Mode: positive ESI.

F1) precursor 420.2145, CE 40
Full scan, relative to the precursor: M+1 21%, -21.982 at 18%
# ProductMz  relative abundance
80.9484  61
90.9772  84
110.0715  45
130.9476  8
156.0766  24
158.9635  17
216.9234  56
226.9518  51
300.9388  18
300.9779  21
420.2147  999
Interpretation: By mass alone: 156.0766 C6H10N3O2+, 110.0715 C5H8N3+. It comes off at 8.3 min.

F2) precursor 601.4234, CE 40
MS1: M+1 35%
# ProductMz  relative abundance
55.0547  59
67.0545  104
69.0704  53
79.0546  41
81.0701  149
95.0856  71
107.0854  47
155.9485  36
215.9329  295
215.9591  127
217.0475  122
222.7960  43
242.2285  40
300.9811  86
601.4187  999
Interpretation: By mass alone: 107.0854 C8H11+, 95.0856 C7H11+, 81.0701 C6H9+, 79.0546 C6H7+, 69.0704 C5H9+, 67.0545 C5H7+, 55.0547 C4H7+. It comes off at 8.4 min.

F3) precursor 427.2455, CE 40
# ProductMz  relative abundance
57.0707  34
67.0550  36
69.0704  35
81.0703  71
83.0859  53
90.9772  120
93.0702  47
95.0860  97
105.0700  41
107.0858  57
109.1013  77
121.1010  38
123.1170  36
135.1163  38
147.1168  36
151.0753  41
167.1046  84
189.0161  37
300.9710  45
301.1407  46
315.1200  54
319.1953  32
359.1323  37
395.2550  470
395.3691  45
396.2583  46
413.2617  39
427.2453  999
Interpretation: Ion formula probably C24H36NaO5+. The spectrum may be mixed. It comes off at 8.6 min.

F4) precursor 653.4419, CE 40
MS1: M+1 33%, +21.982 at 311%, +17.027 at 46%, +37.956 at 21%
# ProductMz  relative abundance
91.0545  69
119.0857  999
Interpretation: By mass alone: 119.0857 C9H11+, 91.0545 C7H7+. It comes off at 8.6 min.

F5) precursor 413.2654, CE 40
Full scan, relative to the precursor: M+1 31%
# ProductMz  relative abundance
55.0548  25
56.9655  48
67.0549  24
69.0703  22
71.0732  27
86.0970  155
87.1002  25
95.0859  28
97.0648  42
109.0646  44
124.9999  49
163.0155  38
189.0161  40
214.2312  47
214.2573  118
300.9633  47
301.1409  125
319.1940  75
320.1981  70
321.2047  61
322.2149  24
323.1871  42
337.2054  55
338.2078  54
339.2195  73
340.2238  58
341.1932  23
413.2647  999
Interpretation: By mass alone: 95.0859 C7H11+, 86.0970 C5H12N+, 69.0703 C5H9+, 67.0549 C5H7+, 55.0548 C4H7+. It comes off at 8.8 min.

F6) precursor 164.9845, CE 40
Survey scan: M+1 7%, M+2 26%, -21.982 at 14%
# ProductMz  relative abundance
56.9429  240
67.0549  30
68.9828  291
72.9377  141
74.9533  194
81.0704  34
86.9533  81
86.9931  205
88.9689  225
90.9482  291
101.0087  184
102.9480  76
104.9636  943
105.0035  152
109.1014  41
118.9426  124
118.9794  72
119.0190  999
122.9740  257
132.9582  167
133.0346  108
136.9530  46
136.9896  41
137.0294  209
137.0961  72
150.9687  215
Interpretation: Reads as inorganic or metal-containing ion. It comes off at 8.8 min.

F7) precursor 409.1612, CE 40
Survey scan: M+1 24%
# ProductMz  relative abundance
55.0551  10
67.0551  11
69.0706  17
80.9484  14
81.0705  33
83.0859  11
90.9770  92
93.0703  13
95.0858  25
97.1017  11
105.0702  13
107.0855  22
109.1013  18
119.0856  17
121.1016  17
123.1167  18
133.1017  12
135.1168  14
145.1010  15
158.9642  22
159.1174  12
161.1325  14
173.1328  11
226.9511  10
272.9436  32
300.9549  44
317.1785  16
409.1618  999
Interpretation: By mass alone: 173.1328 C13H17+, 161.1325 C12H17+, 159.1174 C12H15+, 145.1010 C11H13+, 135.1168 C10H15+, 133.1017 C10H13+, 123.1167 C9H15+, 121.1016 C9H13+, 119.0856 C9H11+, 109.1013 C8H13+, 107.0855 C8H11+, 105.0702 C8H9+, 97.1017 C7H13+, 95.0858 C7H11+, 93.0703 C7H9+, 83.0859 C6H11+, 81.0705 C6H9+, 69.0706 C5H9+, 67.0551 C5H7+, 55.0551 C4H7+. It comes off at 8.9 min.

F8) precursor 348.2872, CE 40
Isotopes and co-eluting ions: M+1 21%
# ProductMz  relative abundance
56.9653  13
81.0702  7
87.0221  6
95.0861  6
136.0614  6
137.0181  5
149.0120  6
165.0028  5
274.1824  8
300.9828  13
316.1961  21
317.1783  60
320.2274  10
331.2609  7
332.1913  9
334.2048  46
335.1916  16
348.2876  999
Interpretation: Mass differences fit NH3 to 331.2609. By mass alone: 95.0861 C7H11+, 81.0702 C6H9+. It comes off at 9.0 min.

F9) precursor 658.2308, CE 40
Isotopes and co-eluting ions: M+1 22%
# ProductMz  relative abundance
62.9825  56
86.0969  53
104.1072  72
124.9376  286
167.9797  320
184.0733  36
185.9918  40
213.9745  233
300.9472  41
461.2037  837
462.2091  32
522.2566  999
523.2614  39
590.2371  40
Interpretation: By mass alone: 104.1072 C5H14NO+, 86.0969 C5H12N+. It comes off at 9.0 min.

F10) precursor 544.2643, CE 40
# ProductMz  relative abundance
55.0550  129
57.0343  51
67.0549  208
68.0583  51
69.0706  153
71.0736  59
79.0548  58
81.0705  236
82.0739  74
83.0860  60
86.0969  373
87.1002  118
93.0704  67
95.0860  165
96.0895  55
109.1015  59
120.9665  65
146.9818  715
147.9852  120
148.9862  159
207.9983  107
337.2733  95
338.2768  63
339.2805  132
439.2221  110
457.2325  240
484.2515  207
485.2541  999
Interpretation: Tentatively the lipid LPS 18:2 (C24H44NO9P, [M+Na]+). The spectrum may be mixed. It comes off at 9.0 min.
Peak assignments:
- 55.0550 = C4H7+
- 57.0343 = C3H5O+
- 67.0549 = C5H7+
- 69.0706 = C5H9+
- 79.0548 = C6H7+
- 81.0705 = C6H9+
- 83.0860 = C6H11+
- 86.0969 = C5H12N+
- 93.0704 = C7H9+
- 95.0860 = C7H11+
- 109.1015 = C8H13+
- 146.9818 = C2H5NaO4P+
- 207.9983 = C3H8NNaO6P+
- 439.2221 = C21H37NaO6P+
- 457.2325 = C21H39NaO7P+

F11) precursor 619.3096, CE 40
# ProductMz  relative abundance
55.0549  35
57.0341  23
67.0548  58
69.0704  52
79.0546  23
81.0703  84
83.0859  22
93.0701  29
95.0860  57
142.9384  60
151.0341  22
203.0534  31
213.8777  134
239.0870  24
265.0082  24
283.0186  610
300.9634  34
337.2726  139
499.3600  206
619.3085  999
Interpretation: By mass alone: 95.0860 C7H11+, 81.0703 C6H9+, 69.0704 C5H9+, 67.0548 C5H7+, 55.0549 C4H7+. It comes off at 9.0 min.

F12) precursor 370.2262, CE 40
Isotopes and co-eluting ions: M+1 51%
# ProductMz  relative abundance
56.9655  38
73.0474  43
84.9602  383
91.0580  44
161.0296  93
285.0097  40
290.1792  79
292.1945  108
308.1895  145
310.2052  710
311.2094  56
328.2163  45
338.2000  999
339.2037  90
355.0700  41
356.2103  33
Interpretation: Mass differences fit CH4O to 338.2000, C2H4O2 to 310.2052. It comes off at 9.0 min.

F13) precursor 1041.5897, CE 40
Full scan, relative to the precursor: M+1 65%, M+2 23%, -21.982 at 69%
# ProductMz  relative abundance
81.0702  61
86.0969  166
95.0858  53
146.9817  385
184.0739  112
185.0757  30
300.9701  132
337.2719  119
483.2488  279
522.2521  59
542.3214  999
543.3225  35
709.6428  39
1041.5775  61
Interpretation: By mass alone: 95.0858 C7H11+, 86.0969 C5H12N+, 81.0702 C6H9+. It comes off at 9.0 min.

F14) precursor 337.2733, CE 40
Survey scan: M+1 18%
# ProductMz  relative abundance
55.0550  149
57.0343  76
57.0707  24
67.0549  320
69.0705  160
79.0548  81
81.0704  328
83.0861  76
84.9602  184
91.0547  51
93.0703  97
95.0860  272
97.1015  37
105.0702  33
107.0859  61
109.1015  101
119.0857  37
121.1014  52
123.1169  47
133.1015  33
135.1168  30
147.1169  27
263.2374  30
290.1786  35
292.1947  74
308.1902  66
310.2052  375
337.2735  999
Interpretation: Composition C21H37O3+; not identified further. It comes off at 9.0 min.
Peak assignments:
- 55.0550 = C4H7+
- 57.0343 = C3H5O+
- 57.0707 = C4H9+
- 67.0549 = C5H7+
- 69.0705 = C5H9+
- 79.0548 = C6H7+
- 81.0704 = C6H9+
- 83.0861 = C6H11+
- 91.0547 = C7H7+
- 93.0703 = C7H9+
- 95.0860 = C7H11+
- 97.1015 = C7H13+
- 105.0702 = C8H9+
- 107.0859 = C8H11+
- 109.1015 = C8H13+
- 119.0857 = C9H11+
- 121.1014 = C9H13+
- 123.1169 = C9H15+
- 133.1015 = C10H13+
- 135.1168 = C10H15+
- 147.1169 = C11H15+
- 263.2374 = C18H31O+
- 337.2735 = C21H37O3+ (precursor)

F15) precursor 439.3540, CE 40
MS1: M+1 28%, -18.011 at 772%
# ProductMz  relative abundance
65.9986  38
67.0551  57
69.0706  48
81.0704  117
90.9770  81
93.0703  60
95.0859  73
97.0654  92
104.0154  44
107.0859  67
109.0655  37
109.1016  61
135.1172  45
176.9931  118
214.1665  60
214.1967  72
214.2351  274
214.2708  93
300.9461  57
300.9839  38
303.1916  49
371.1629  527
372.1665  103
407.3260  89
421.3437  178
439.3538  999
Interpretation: Mass differences fit H2O to 421.3437. By mass alone: 135.1172 C10H15+, 109.1016 C8H13+, 109.0655 C7H9O+, 107.0859 C8H11+, 97.0654 C6H9O+, 95.0859 C7H11+, 93.0703 C7H9+, 81.0704 C6H9+, 69.0706 C5H9+, 67.0551 C5H7+. It comes off at 9.1 min.

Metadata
Organism: Triticum aestivum
Mass spectrometer: Thermo Q Exactive HF-X Orbitrap
Extract: 80% methanol
Strain: Zhengmai 7698
Material: grain
Method: positive polarity, C18
Sample: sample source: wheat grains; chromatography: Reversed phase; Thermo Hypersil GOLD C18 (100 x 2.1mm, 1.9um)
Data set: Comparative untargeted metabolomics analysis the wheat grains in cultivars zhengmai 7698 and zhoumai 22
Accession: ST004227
